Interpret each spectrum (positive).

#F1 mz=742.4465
Main peaks at m/z 70.0647 [C4H8N+] 155.0814 [C7H11N2O2+] 183.1495 211.1447 229.1557 [C11H21N2O3+] 233.1286 [C13H17N2O2+] 742.4457 [C38H60N7O8+ (precursor)].
Other peaks at m/z 86.0958 [C5H12N+] 110.0710 [C5H8N3+] 116.0700 [C5H10NO2+] 120.0805 127.0864 [C6H11N2O+] 184.1519 212.1483 217.1334 [C13H17N2O+] 231.1710 [C11H23N2O3+] 244.1304 245.1283 [C14H17N2O2+] 268.1661 [C13H22N3O3+] 274.1571 284.1392 [C16H18N3O2+] 302.1503 324.2294 376.1882 399.2027 441.3066 632.3079 740.4337.
Assignment: Tentatively CCC(C)C(NC(=O)C1CCCN1C(=O)C(Cc1ccccc1)NC(=O)C1CCCN1C(=O)CN)C(=O)NC(CC(C)C)C(=O)NC(C(=O)O)C(C)C or a related isomer (C38H59N7O8, [M+H]+). RT 6.8 min.
Structure candidates for C38H59N7O8 [M+H]+, most likely first: CCC(C)C(NC(=O)C(NC(=O)C1CCCN1C(=O)C(Cc1ccccc1)NC(=O)C1CCCN1C(=O)CN)C(C)CC)C(=O)NC(C(=O)O)C(C)C (27%) | CCC(C)C(NC(=O)C1CCCN1C(=O)C(Cc1ccccc1)NC(=O)C1CCCN1C(=O)CN)C(=O)NC(CC(C)C)C(=O)NC(C(=O)O)C(C)C (10%) | something else (63%)

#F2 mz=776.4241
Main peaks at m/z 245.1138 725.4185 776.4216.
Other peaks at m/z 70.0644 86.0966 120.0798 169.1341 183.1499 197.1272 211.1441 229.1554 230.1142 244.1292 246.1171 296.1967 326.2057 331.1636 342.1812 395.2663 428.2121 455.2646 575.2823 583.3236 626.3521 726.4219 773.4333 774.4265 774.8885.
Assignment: Low-mass fragments fit 86.0966 C5H12N+, 70.0644 C4H8N+. RT 6.8 min.

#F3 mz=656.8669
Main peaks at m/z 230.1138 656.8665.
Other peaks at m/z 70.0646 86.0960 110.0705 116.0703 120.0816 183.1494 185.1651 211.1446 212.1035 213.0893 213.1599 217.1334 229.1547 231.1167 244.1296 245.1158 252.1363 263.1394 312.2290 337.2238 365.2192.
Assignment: Low-mass fragments fit 116.0703 C5H10NO2+, 86.0960 C5H12N+, 70.0646 C4H8N+. RT 6.8 min.

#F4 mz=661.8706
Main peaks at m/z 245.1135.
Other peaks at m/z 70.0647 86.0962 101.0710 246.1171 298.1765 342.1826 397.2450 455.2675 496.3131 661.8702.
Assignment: Low-mass fragments fit 101.0710 C4H9N2O+, 86.0962 C5H12N+, 70.0647 C4H8N+. RT 6.8 min.

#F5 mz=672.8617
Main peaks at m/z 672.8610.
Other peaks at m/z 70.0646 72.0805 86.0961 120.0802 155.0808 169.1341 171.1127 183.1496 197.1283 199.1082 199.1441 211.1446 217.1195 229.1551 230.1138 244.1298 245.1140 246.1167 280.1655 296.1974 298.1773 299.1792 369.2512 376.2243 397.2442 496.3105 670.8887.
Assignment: Low-mass fragments fit 86.0961 C5H12N+, 72.0805 C4H10N+, 70.0646 C4H8N+. RT 6.8 min.

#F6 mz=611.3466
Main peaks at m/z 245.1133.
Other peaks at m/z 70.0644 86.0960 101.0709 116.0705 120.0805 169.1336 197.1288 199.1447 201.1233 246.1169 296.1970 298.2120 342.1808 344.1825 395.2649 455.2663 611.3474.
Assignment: Low-mass fragments fit 101.0709 C4H9N2O+, 86.0960 C5H12N+, 70.0644 C4H8N+. RT 6.8 min.

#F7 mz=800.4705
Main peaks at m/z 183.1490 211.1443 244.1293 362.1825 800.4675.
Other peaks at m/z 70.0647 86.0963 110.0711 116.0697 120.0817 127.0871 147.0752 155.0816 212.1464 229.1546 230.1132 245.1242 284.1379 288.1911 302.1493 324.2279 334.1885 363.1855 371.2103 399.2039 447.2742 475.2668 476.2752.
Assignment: Low-mass fragments fit 116.0697 C5H10NO2+, 86.0963 C5H12N+, 70.0647 C4H8N+. RT 6.8 min.

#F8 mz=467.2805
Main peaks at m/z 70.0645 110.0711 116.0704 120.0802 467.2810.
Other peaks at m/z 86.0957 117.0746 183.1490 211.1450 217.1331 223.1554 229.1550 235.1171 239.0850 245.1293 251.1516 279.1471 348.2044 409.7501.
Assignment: Low-mass fragments fit 116.0704 C5H10NO2+, 86.0957 C5H12N+, 70.0645 C4H8N+. RT 6.8 min.

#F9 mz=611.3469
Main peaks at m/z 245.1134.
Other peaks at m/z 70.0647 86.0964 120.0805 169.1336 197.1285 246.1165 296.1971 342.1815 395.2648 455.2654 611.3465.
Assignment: Low-mass fragments fit 86.0964 C5H12N+, 70.0647 C4H8N+. RT 6.8 min.

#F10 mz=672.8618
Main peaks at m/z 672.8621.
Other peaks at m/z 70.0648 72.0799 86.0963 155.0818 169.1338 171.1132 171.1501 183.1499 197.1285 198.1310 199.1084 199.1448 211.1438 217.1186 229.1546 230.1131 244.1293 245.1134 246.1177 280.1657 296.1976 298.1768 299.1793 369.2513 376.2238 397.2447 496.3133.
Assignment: Low-mass fragments fit 86.0963 C5H12N+, 72.0799 C4H10N+, 70.0648 C4H8N+. RT 6.8 min.

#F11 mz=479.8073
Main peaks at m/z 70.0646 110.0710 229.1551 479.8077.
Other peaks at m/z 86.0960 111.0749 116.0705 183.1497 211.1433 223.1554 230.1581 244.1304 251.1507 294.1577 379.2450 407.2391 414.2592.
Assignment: Low-mass fragments fit 116.0705 C5H10NO2+, 86.0960 C5H12N+, 70.0646 C4H8N+. RT 6.9 min.

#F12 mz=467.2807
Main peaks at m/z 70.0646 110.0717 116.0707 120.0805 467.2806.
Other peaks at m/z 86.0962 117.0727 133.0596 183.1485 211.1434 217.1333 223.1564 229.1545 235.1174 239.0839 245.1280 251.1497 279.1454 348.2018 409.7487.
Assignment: Low-mass fragments fit 116.0707 C5H10NO2+, 86.0962 C5H12N+, 70.0646 C4H8N+. RT 6.9 min.

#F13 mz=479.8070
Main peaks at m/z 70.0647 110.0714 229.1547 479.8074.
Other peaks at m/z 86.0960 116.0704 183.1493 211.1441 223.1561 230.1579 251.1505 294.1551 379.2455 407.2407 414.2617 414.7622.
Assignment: Low-mass fragments fit 116.0704 C5H10NO2+, 86.0960 C5H12N+, 70.0647 C4H8N+. RT 6.9 min.

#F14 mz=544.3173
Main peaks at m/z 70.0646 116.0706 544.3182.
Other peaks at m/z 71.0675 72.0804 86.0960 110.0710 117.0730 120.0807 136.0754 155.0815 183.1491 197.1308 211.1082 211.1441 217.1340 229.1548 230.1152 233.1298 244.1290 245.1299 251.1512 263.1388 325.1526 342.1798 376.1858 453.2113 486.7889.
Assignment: Low-mass fragments fit 116.0706 C5H10NO2+, 86.0960 C5H12N+, 72.0804 C4H10N+, 70.0646 C4H8N+. RT 6.9 min.

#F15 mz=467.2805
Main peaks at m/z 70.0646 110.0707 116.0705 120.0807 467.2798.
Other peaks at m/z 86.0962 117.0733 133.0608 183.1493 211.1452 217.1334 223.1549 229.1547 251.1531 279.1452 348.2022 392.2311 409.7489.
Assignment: Low-mass fragments fit 116.0705 C5H10NO2+, 86.0962 C5H12N+, 70.0646 C4H8N+. RT 6.9 min.

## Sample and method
Source: Burkholderia
Instrument: impact
Sample: extract: solid-phase extraction; medium: LB; time: 24 h; strain: Burkholderia multivorans ATCC 17616
Study: Burkholderia trimethoprim LB
